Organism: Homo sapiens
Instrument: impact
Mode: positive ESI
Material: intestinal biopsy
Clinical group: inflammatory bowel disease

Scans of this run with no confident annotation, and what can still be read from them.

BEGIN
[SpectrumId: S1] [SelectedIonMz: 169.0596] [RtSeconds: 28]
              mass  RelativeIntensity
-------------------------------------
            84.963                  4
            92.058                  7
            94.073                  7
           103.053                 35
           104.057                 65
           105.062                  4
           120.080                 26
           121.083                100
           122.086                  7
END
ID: Tentative composition C7H9N2O3+. Possibly formed in the source. Much of the strong signal is not assigned to this ion.

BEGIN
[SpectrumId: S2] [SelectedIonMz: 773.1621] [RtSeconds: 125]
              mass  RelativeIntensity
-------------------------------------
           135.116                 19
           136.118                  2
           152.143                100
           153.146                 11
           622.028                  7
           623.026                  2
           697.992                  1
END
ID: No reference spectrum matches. No formula scored well. Low-mass fragments fit 152.143 C10H18N+, 135.116 C10H15+.

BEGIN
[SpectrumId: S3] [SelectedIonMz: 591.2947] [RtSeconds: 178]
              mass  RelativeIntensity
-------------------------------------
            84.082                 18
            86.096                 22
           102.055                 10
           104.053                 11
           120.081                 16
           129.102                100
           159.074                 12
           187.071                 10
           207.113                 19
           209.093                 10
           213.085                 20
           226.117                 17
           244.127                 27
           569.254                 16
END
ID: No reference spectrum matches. No formula scored well. Low-mass fragments fit 129.102 C6H13N2O+, 86.096 C5H12N+.

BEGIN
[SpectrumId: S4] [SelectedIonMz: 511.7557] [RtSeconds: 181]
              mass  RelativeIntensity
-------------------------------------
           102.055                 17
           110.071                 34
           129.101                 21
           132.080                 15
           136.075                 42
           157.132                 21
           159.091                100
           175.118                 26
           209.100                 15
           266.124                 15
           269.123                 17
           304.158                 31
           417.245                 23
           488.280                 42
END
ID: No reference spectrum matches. No formula scored well. Low-mass fragments fit 159.091 C10H11N2+, 157.132 C8H17N2O+, 136.075 C8H10NO+, 132.080 C9H10N+, 129.101 C6H13N2O+, 110.071 C5H8N3+, 102.055 C4H8NO2+.

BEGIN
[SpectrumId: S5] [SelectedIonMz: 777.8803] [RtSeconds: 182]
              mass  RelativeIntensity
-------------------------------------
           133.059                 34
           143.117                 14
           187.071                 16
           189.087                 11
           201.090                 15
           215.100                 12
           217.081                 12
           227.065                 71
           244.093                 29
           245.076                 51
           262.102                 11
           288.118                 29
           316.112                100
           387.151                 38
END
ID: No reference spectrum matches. No formula scored well. Low-mass fragments fit 143.117 C7H15N2O+.

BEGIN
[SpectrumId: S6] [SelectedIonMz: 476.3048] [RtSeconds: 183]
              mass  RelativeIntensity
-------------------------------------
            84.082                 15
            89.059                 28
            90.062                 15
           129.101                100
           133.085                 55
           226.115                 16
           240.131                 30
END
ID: Tentative composition C20H46NO11+. A better scan would help confirm this.

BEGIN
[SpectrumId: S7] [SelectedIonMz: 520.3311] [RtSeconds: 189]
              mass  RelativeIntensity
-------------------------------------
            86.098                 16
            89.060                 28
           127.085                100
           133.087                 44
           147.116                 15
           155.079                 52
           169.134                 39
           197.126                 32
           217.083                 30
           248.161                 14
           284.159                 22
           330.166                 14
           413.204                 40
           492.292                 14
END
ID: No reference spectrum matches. No formula scored well. Low-mass fragments fit 147.116 C11H15+, 89.060 C4H9O2+.

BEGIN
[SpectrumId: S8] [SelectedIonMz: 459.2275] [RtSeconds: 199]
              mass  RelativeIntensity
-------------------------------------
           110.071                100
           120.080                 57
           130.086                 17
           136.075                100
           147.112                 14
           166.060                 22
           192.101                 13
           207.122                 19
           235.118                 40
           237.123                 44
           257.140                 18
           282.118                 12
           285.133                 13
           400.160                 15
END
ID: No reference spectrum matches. No formula scored well. Low-mass fragments fit 147.112 C6H15N2O2+, 136.075 C8H10NO+, 130.086 C6H12NO2+, 120.080 C8H10N+, 110.071 C5H8N3+.

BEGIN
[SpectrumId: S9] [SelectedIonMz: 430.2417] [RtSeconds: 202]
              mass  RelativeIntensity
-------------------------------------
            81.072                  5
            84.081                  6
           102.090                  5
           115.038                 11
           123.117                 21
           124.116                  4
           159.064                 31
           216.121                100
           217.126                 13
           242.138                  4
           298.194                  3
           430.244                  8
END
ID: Likely COC(=O)CCC(=O)OCCN1C(C)(C)CC(OC(=O)CCC(=O)OC)CC1(C)C (C21H35NO8, [M+H]+). Likely class: Carboxylic acids and derivatives.
Fragment ions: 84.081 = C5H10N+ tetrahydropyridinium (piperidine type) | 102.090 = C5H12NO+ | 115.038 = C5H7O3+ from *C(=O)CCC(=O)OC | 159.064 = C7H11O4+ from *CCOC(=O)CCC(=O)OC | 216.121 = C10H18NO4+ | 430.244 = precursor
Chance of each structure for C21H35NO8 [M+H]+: COC(=O)CCC(=O)OCCN1C(C)(C)CC(OC(=O)CCC(=O)OC)CC1(C)C, p=0.78 | something else, p=0.22

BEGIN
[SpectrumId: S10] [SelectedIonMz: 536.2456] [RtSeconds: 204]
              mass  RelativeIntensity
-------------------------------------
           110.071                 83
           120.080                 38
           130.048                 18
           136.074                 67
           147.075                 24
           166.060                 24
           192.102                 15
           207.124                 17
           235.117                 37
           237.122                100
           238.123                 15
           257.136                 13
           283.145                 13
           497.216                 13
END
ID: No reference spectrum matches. No formula scored well. Low-mass fragments fit 147.075 C5H11N2O3+, 120.080 C8H10N+, 110.071 C5H8N3+.

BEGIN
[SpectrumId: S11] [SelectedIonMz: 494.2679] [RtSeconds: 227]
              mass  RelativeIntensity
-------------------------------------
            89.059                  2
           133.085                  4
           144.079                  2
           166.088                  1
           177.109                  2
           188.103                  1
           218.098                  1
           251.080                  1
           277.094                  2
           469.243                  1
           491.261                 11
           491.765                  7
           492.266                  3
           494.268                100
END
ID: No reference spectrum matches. No formula scored well. Low-mass fragments fit 133.085 C6H13O3+, 89.059 C4H9O2+.

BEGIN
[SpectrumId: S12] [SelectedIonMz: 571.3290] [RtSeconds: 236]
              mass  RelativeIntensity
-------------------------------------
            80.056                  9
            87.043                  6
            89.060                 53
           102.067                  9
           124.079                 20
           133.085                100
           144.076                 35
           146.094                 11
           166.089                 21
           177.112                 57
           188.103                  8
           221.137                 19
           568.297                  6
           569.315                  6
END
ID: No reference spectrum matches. No formula scored well. Low-mass fragments fit 133.085 C6H13O3+.

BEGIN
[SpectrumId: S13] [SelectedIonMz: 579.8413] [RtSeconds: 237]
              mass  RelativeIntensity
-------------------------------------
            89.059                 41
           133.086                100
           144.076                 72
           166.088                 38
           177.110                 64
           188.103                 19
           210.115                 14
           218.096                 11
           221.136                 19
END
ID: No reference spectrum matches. No formula scored well. Low-mass fragments fit 133.086 C6H13O3+, 89.059 C4H9O2+.

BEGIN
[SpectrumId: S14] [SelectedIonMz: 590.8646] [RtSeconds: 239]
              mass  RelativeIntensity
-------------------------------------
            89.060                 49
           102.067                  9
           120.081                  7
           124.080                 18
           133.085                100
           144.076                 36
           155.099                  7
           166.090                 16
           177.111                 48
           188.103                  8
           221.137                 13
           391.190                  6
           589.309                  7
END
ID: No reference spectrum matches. No formula scored well. Low-mass fragments fit 133.085 C6H13O3+, 120.081 C8H10N+, 89.060 C4H9O2+.

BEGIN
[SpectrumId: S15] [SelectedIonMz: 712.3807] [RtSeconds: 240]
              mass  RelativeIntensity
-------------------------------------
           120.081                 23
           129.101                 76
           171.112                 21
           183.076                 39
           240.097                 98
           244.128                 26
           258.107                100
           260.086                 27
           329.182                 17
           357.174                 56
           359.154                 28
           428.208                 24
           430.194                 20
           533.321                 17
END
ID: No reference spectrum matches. No formula scored well. Low-mass fragments fit 171.112 C8H15N2O2+, 129.101 C6H13N2O+.

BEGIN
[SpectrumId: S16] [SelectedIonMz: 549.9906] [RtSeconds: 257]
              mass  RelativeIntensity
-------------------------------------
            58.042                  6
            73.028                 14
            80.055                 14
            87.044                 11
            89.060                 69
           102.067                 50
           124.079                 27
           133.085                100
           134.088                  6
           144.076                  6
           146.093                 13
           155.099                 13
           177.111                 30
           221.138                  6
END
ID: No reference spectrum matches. No formula scored well. Low-mass fragments fit 133.085 C6H13O3+, 89.060 C4H9O2+, 87.044 C4H7O2+, 73.028 C3H5O2+.

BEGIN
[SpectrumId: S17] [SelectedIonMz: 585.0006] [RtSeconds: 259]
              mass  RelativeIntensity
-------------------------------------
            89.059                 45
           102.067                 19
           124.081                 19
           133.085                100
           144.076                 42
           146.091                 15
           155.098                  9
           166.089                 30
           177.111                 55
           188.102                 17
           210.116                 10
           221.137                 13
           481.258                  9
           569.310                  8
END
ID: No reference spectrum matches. No formula scored well. Low-mass fragments fit 133.085 C6H13O3+, 89.059 C4H9O2+.

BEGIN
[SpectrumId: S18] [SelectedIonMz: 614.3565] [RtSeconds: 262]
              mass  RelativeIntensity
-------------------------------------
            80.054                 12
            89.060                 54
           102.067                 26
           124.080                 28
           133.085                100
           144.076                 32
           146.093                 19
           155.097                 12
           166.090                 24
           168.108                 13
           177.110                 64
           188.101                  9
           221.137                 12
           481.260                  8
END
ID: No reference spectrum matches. No formula scored well. Low-mass fragments fit 89.060 C4H9O2+.

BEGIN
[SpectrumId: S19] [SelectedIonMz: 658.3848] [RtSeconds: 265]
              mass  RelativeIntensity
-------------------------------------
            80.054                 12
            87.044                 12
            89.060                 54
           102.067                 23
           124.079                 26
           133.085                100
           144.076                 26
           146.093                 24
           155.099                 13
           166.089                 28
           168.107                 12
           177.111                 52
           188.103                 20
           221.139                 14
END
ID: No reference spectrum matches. No formula scored well. Low-mass fragments fit 133.085 C6H13O3+, 87.044 C4H7O2+.

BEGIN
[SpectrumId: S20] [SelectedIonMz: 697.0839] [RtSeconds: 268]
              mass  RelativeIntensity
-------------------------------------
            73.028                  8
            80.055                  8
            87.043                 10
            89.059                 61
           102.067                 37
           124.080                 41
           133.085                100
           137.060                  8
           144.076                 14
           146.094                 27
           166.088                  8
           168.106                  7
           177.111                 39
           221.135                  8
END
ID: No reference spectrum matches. No formula scored well. Low-mass fragments fit 133.085 C6H13O3+, 89.059 C4H9O2+, 87.043 C4H7O2+, 73.028 C3H5O2+.

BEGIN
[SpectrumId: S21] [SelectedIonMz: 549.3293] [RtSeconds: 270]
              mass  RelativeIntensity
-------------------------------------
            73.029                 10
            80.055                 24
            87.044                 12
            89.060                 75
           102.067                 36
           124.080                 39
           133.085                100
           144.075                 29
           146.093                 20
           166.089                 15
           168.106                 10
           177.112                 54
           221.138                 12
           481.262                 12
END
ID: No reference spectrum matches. No formula scored well. Low-mass fragments fit 133.085 C6H13O3+, 89.060 C4H9O2+, 87.044 C4H7O2+.

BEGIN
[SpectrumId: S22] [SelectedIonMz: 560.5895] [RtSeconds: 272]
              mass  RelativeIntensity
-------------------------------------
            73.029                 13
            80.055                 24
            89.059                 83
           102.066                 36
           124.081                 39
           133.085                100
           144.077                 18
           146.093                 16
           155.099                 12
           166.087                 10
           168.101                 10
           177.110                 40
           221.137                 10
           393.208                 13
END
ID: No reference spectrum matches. No formula scored well. Low-mass fragments fit 168.101 C9H14NO2+, 133.085 C6H13O3+, 89.059 C4H9O2+.

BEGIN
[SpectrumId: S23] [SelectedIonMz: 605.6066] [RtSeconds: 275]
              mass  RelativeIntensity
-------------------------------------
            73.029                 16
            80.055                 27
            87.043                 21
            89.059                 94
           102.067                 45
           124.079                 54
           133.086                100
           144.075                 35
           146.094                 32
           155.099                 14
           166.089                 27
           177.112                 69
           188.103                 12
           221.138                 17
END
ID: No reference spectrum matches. No formula scored well. Low-mass fragments fit 89.059 C4H9O2+, 87.043 C4H7O2+.

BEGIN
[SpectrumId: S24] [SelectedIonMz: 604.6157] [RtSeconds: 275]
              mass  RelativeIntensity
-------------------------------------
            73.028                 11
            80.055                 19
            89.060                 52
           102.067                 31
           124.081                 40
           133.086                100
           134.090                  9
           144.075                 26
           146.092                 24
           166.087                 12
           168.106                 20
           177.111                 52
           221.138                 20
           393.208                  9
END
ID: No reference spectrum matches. No formula scored well. Low-mass fragments fit 73.028 C3H5O2+.

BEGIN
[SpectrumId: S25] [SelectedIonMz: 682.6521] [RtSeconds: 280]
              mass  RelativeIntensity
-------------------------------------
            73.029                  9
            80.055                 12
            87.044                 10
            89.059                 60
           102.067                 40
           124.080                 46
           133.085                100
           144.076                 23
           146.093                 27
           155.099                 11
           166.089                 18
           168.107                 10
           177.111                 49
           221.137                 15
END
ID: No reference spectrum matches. No formula scored well. Low-mass fragments fit 133.085 C6H13O3+, 89.059 C4H9O2+, 87.044 C4H7O2+.

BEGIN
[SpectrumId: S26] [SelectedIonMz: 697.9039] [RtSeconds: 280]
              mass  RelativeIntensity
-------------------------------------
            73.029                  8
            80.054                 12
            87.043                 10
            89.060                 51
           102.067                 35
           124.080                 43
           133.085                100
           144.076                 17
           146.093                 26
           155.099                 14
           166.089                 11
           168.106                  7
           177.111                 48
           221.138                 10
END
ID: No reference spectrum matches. No formula scored well. Low-mass fragments fit 133.085 C6H13O3+, 89.060 C4H9O2+, 87.043 C4H7O2+.

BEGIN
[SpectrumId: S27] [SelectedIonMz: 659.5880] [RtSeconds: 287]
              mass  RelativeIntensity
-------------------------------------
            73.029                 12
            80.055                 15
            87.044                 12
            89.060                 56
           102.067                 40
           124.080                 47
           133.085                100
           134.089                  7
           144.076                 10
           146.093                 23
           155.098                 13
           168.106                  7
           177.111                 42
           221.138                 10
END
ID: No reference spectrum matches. No formula scored well. Low-mass fragments fit 133.085 C6H13O3+, 89.060 C4H9O2+, 87.044 C4H7O2+.

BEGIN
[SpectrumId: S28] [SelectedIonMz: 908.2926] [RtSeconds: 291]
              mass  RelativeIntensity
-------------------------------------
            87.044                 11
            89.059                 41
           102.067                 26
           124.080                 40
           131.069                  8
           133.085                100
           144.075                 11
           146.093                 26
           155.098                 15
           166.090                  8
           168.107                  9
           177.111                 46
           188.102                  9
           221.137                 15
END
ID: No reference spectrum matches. No formula scored well. Low-mass fragments fit 133.085 C6H13O3+, 89.059 C4H9O2+.

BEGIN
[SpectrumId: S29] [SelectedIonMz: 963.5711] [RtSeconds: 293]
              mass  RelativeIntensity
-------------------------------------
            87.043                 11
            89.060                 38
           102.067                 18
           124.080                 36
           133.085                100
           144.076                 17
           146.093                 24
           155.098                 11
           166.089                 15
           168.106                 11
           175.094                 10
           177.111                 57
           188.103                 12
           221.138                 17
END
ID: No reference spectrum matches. No formula scored well. Low-mass fragments fit 133.085 C6H13O3+, 89.060 C4H9O2+, 87.043 C4H7O2+.
